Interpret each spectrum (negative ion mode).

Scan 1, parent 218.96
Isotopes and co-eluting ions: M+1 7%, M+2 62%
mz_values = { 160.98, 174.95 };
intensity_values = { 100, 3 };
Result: Best ion formula, uncertain: C8H5Cl2O3-. This scan alone may not settle the call. RT = 40.7 min CE 35.

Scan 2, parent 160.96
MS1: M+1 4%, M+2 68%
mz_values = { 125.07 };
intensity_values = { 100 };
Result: Best ion formula, uncertain: C6H3Cl2O-. This scan alone may not settle the call. RT = 40.7 min CE 35.

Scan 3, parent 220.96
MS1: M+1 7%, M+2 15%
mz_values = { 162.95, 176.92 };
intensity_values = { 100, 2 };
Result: Ion formula C8H5Cl2O3-; adduct and structure open. The selected precursor is its M+2 isotope peak. RT = 40.7 min CE 35.

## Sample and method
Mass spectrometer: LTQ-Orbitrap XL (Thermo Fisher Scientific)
This injection: blank or medium control
Dataset: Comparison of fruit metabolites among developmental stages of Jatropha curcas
